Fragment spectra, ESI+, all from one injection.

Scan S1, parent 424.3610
[89.0609, 8] / [133.0864, 10] / [149.0239, 2] /
[177.1117, 3] / [239.1493, 15] (C10H23O6+) / [257.2482, 3] /
[304.2202, 7] / [407.3358, 100] (C22H47O6+ loss of NH3) / [424.3626, 51] (C22H50NO6+ precursor)
Annotation?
Likely Laureth-5, CCCCCCCCCCCCOCCOCCOCCOCCOCCO or a close isomer (C22H46O6, [M+NH4]+). Likely class: Organooxygen compounds. RT = 1.9 min.
Ranked candidates for C22H46O6 [M+NH4]+: Laureth-5, CCCCCCCCCCCCOCCOCCOCCOCCOCCO 74% | CCCCCCCCCCC(C)OCCOCCOCCOCCOCCO 4% | something else 22%

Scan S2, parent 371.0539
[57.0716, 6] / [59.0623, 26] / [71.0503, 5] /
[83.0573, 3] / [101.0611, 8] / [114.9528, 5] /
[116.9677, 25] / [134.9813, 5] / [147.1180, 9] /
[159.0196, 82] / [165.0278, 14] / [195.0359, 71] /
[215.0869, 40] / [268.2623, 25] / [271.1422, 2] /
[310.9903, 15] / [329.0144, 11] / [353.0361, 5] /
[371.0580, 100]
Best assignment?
Small ions: 147.1180 C11H15+, 71.0503 C4H7O+. RT = 1.3 min

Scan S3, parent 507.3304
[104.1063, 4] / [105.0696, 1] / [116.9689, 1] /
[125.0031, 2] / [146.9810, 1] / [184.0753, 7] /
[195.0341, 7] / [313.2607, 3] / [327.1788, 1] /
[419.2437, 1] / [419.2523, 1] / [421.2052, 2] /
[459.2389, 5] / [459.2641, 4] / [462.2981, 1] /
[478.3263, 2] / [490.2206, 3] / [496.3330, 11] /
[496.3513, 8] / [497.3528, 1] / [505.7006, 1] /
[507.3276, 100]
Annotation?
Small ions: 105.0696 C8H9+, 104.1063 C5H14NO+. Often a marker: 104.1063 (choline); isomers are possible. RT = 1.6 min

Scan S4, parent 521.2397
[125.0047, 2] / [184.0717, 8] (C7H10N3O3+) / [195.0345, 8] /
[213.0539, 11] (C13H9O3+) / [239.9969, 2] / [258.9978, 2] /
[259.0172, 15] / [319.1974, 3] / [391.3470, 8] /
[401.1956, 100] / [402.2080, 3] / [409.1039, 6] /
[461.2082, 7] (C27H29N2O5+ loss of CH4N2O) / [461.2491, 2] / [462.2529, 5] /
[462.2620, 2] / [465.1522, 3] / [465.1788, 31] (C24H25N4O6+ loss of C4H8) /
[467.3784, 7] / [467.3982, 8] / [485.4056, 2] /
[503.3820, 9] / [503.4110, 39] / [510.3652, 6]
Identity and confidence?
Best ion formula, uncertain: C28H33N4O6+. This spectrum alone may not be enough to confirm it. RT = 2.0 min.
Ranked candidates for C14H16N2O3 [2M+H]+: cyclo(Phe-4-Hyp), O=C1C(Cc2ccccc2)N=C(O)C2CC(O)CN12 25% | cyclo(-L-Phe-D-6-Hyp), O=C1C(Cc2ccccc2)N=C(O)C2(O)CCCN12 14% | something else 61%

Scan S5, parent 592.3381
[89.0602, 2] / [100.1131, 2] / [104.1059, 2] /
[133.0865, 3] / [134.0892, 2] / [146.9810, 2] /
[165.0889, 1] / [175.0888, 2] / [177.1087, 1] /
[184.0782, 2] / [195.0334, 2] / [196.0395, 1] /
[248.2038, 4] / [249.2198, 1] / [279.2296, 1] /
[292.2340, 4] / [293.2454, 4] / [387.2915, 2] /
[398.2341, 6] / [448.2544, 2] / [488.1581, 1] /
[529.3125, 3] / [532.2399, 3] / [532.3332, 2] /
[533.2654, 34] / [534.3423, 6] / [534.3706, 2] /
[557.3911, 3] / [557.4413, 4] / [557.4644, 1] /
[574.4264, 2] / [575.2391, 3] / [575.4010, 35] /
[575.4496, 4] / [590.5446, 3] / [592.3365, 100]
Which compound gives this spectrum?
Ion formula C30H52NNaO7P+; adduct and structure open. This scan alone may not settle the call. RT = 1.5 min

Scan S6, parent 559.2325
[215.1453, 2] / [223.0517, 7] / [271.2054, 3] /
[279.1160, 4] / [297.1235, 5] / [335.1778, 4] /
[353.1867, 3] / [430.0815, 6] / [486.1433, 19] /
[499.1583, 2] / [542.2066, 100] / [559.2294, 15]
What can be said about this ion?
Formula candidates: C34H31N4O4+ 0.47. Losses from the precursor: NH3 to 542.2066. RT = 1.5 min

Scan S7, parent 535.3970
[59.0630, 1] / [184.0656, 2] / [195.0361, 4] /
[219.1285, 5] / [256.9590, 3] / [256.9668, 6] /
[311.2175, 2] (C16H32NaO4+) / [335.2163, 2] / [337.2452, 1] /
[339.2514, 37] / [339.2730, 3] / [414.9446, 12] /
[414.9726, 5] / [464.3424, 2] / [499.3848, 2] /
[500.3802, 4] / [517.3872, 2] (C30H54NaO5+ loss of H2O) / [518.3941, 5] /
[535.3972, 100] (C30H56NaO6+ precursor)
Best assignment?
Best ion formula, uncertain: C30H56NaO6+. This ion alone may not settle the call. RT = 1.3 min

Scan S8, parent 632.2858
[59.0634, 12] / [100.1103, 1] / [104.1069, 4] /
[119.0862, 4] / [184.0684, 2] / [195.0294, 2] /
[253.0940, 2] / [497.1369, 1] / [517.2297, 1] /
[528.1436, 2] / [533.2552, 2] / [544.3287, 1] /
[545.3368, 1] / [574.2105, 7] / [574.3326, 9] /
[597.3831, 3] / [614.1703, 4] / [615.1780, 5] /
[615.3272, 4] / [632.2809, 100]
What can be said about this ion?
Small ions: 119.0862 C9H11+, 104.1069 C5H14NO+. Often a marker: 104.1069 (choline); isomers are possible. RT = 1.4 min

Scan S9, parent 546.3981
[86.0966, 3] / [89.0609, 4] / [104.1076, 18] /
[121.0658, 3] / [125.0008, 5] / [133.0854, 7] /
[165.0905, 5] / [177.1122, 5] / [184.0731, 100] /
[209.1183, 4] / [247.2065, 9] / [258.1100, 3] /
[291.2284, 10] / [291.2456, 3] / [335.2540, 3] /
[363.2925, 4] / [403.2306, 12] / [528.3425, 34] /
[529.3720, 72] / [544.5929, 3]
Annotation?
Losses from the precursor: NH3 to 529.3720. Small ions: 104.1076 C5H14NO+. Often a marker: 104.1076 (choline); isomers are possible. RT = 1.6 min

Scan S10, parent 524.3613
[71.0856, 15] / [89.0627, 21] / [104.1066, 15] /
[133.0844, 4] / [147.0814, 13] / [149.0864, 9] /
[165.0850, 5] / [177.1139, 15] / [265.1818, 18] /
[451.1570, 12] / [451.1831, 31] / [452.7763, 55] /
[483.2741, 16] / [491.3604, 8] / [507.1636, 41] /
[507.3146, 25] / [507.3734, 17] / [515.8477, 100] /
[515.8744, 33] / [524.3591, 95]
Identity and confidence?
Small ions: 104.1066 C5H14NO+, 71.0856 C5H11+. RT = 1.2 min

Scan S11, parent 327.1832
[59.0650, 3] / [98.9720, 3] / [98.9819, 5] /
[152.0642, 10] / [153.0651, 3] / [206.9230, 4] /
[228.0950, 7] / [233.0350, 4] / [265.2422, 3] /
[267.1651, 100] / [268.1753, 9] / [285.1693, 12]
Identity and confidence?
Likely metal adduct ion. RT = 1.6 min

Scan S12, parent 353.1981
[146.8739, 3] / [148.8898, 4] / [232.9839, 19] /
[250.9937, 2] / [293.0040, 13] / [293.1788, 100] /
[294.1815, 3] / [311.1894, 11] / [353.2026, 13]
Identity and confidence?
Losses from the precursor: C2H2O to 311.1894, C2H4O2 to 293.1788. RT = 1.8 min

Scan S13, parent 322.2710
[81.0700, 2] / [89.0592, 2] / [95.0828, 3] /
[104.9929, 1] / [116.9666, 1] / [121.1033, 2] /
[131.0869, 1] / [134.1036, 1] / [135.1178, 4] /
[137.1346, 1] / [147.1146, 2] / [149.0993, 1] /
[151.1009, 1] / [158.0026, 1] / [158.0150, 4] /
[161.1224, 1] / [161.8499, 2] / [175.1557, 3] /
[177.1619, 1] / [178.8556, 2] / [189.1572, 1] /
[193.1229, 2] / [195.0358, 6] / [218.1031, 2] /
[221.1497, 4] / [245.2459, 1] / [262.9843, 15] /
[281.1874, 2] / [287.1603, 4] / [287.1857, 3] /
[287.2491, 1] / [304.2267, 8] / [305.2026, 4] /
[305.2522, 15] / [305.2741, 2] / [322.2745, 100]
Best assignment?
Best ion formula, uncertain: C20H36NO2+. This scan alone may not settle the call. RT = 1.9 min

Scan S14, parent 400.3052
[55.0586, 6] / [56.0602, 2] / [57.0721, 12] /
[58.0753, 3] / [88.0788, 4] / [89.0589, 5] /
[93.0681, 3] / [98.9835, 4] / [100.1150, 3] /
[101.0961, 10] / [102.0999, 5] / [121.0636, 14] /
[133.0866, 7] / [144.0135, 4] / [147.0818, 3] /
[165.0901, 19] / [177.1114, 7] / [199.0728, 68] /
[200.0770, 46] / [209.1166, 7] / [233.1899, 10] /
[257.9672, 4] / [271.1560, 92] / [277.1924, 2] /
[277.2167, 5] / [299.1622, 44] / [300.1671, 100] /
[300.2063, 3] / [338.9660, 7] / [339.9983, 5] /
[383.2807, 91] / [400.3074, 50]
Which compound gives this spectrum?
Best ion formula, uncertain: C22H42NO5+. RT = 1.3 min

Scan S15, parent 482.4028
[89.0603, 10] / [100.1097, 1] / [133.0883, 16] /
[175.1479, 3] (C13H19+) / [177.1066, 3] / [177.1140, 9] /
[184.0773, 4] / [195.0426, 6] / [209.0377, 2] /
[223.0781, 4] / [223.1663, 6] / [225.0565, 8] /
[233.2289, 2] / [239.1492, 3] (C10H23O6+) / [275.2425, 2] /
[281.0396, 11] / [283.1750, 65] (C12H27O7+) / [290.3114, 5] /
[293.2429, 2] / [299.0921, 5] / [310.3149, 6] /
[401.3372, 2] / [429.3462, 13] / [447.3498, 5] /
[447.3654, 4] (C25H51O6+ loss of H2O + NH3) / [447.4117, 6] / [465.3400, 7] /
[465.3684, 23] / [465.3795, 4] (C25H53O7+ loss of NH3) / [465.3976, 7] /
[482.4061, 100] (C25H56NO7+ precursor)
Best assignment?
Ion formula C25H56NO7+; adduct and structure open. This scan alone may not settle the call. RT = 1.6 min

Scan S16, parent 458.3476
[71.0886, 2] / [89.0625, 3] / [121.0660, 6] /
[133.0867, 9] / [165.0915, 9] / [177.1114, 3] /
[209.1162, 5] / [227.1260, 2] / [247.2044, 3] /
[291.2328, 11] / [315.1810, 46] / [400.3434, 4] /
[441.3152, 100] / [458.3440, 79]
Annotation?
Small ions: 133.0867 C6H13O3+, 121.0660 C8H9O+. RT = 1.6 min

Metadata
Species: Homo sapiens
Treatment: electroconvulsive therapy
Time: baseline before first ECT
Material: blood plasma
Method: QTOF positive mode
Clinical group: treatment-resistant depression
Study: Metabolomics Workbench ST000775 - GNPS - Michigan Biomarkers for Refractory Depression (Bluebird) metabolomics pilot study
Tags: Metabolomics Workbench, ST000775, MS analysis
